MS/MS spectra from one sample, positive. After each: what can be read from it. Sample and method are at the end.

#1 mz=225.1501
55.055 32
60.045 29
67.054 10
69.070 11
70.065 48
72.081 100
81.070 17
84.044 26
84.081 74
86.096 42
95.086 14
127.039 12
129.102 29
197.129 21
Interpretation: Fragments with one fitting formula: 127.039 C6H7O3+, 95.086 C7H11+, 81.070 C6H9+, 69.070 C5H9+, 67.054 C5H7+, 55.055 C4H7+. Formula: undetermined. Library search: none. It comes off at 2.1 min.

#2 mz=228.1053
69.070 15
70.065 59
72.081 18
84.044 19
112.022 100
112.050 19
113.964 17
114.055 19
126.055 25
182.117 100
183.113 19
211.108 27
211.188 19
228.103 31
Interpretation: C11H18NO2S+; most likely C11H17NO2S as [M+H]+. No structure assigned. It comes off at 2.5 min.
Peak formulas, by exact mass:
- 69.070 = C5H9+
- 70.065 = C4H8N+
- 72.081 = C4H10N+
- 84.044 = C4H6NO+
- 112.022 = C5H6NS+
- 113.964 = C3NO2S+
- 114.055 = C5H8NO2+
- 126.055 = C6H8NO2+
- 182.117 = C10H16NO2+ loss of CH2S
- 228.103 = precursor

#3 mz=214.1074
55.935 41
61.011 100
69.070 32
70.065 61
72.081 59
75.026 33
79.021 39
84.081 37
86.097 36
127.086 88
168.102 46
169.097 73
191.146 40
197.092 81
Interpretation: Best ion formula, uncertain: C10H16NO4+. Another ion of the same compound would help confirm this. Much of the strong signal is not assigned to this ion. It comes off at 1.8 min.

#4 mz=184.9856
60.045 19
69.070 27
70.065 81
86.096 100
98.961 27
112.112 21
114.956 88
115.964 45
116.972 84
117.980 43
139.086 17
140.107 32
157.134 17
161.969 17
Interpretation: Formula: undetermined. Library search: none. It comes off at 1.1 min.

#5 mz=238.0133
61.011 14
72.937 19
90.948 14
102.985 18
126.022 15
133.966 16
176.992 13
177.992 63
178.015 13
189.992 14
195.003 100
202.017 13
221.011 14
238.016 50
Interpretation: Losses from the precursor: C2H4O2 to 177.992. Formula: undetermined. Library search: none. It comes off at 0.7 min.

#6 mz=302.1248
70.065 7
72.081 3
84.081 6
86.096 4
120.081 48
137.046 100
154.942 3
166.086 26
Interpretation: Ranked ion formulas (unconfirmed): C14H16N5O3+ (score 0.87, explains 90%). Top candidate: [M+H]+ of C14H15N5O3. If C14H16N5O3+: main product ions: 166.086 C9H12NO2+, 137.046 C5H5N4O+, 120.081 C8H10N+, 84.081 C5H10N+, 70.065 C4H8N+. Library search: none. It comes off at 0.8 min.

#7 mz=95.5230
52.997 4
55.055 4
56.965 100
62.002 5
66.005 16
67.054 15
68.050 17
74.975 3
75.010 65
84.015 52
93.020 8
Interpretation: Formula: undetermined. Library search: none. It comes off at 1.3 min.

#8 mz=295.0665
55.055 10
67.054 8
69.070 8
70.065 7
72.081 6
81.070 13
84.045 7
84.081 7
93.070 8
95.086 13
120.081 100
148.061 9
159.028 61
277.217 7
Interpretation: Fragments with one fitting formula: 148.061 C5H10NO4+, 93.070 C7H9+, 84.081 C5H10N+, 84.045 C4H6NO+, 81.070 C6H9+, 72.081 C4H10N+, 70.065 C4H8N+, 69.070 C5H9+, 67.054 C5H7+, 55.055 C4H7+. Formula: undetermined. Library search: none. It comes off at 0.8 min.

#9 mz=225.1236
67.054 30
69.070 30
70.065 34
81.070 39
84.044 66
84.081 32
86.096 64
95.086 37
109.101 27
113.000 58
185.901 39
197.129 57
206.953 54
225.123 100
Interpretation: Best ion formula, uncertain: C11H17N2O3+. It comes off at 0.8 min.
Possible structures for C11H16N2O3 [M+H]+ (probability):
- Vinbarbital, CCC=C(C)C1(CC)C(=O)NC(=O)NC1=O (22%)
- Vinylbital, C=CC1(C(C)CCC)C(=O)NC(=O)NC1=O (5%)
- 4-ethyl-1-methyl-7,9-diazaspiro[4.5]decane-6,8,10-trione, CCC1CCC(C)C12C(=O)NC(=O)NC2=O (3%)
- something else (70%)
Peak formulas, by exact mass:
- 67.054 = C5H7+
- 69.070 = C5H9+
- 70.065 = C4H8N+
- 81.070 = C6H9+
- 84.044 = C4H6NO+
- 84.081 = C5H10N+
- 86.096 = C5H12N+
- 95.086 = C7H11+
- 109.101 = C8H13+
- 197.129 = C10H17N2O2+ loss of CO
- 225.123 = precursor

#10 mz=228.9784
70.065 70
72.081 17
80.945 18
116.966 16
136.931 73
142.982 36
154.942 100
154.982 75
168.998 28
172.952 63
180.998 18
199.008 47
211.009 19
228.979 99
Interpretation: Formula: undetermined. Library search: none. It comes off at 0.7 min.

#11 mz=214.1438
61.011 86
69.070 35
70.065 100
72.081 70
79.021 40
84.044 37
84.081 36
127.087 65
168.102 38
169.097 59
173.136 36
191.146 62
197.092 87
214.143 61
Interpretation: Best ion formula, uncertain: C11H20NO3+. Another ion of the same compound would help confirm this. It comes off at 1.6 min.

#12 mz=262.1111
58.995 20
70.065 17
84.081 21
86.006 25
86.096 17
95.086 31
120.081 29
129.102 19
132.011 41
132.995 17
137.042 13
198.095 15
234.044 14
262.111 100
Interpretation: C11H20NO4S+; most likely C11H19NO4S as [M+H]+. No structure assigned. Likely class: Carboxylic acids and derivatives. It comes off at 2.3 min.
Possible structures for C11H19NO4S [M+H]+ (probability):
- O=C(O)CCCCCCC1NC(C(=O)O)CS1 (in silico) (18%)
- something else (82%)
Peak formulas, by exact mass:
- 58.995 = C2H3S+
- 70.065 = C4H8N+
- 84.081 = C5H10N+
- 86.006 = C3H4NS+
- 86.096 = C5H12N+
- 95.086 = C7H11+
- 120.081 = C8H10N+
- 132.011 = C4H6NO2S+
- 132.995 = C4H5O3S+
- 137.042 = C8H9S+
- 198.095 = C10H16NOS+ loss of CH2O2 + H2O
- 262.111 = precursor

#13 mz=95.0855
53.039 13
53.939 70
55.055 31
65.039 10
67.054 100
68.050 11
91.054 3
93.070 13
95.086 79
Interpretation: Composition C7H11+; not identified further. A better scan would help confirm this. It comes off at 0.2 min.
Possible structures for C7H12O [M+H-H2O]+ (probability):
- 2E,4Z-Heptadien-1-ol, CCC=CC=CCO (12%)
- something else (88%)
Peak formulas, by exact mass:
- 53.039 = C4H5+ loss of C3H6
- 55.055 = C4H7+ loss of C3H4
- 65.039 = C5H5+ loss of C2H6
- 67.054 = C5H7+ loss of C2H4
- 95.086 = precursor

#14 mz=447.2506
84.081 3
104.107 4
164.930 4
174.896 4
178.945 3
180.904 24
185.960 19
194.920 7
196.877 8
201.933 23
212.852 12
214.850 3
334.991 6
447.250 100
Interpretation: Fragments with one fitting formula: 104.107 C5H14NO+, 84.081 C5H10N+. Often a marker: 104.107 (choline); isomers are possible. Formula: undetermined. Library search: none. It comes off at 0.3 min.

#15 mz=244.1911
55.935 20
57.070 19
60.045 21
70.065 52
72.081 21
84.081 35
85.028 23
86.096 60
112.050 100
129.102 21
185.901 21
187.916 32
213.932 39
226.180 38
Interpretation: Composition C13H26NO3+; not identified further. It comes off at 1.7 min.

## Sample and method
Organism: Mus musculus
Mass spectrometer: Q Exactive
Sample metadata: health: healthy; time: 89 days post infection; setting: ileum; material: small intestine tissue; treatment: uninfected control; method: C8 reverse phase, positive mode, Q Exactive ddMS2; distance from anus: 10 cm
Dataset: Mice GIMap Small-Intestine Positive
MassIVE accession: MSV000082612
